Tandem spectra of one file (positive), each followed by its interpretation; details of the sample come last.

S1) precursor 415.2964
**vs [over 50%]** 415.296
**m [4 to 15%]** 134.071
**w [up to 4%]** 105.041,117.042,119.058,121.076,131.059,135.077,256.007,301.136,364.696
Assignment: Low-mass fragments fit 134.071 C7H8N3+, 121.076 C7H9N2+. Retention 168 s.

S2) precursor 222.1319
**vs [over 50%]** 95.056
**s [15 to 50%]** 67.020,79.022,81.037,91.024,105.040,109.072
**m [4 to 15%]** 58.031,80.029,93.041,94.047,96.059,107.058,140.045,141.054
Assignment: Unknown. Retention 184 s.

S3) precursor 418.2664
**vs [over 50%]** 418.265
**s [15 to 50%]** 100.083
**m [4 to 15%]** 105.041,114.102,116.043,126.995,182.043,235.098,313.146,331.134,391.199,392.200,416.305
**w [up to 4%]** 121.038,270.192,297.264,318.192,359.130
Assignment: Not annotated. Retention 199 s.

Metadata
Organism or sample type: Moorena bouillonii
Acquired on: impact HD
Study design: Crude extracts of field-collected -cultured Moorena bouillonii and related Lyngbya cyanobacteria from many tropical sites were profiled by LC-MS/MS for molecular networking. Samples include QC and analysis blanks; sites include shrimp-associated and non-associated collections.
Material: cyanobacterial biomass
Setting: Guam
Latitude and longitude as deposited: 13.65 N, 144.85 E
Shrimp association: nonshrimp
Extract: dichloromethane-methanol (2:1)
Project: Moorena bouillonii extracts
Keywords: Cyanobacterium, Moorena bouillonii
Repository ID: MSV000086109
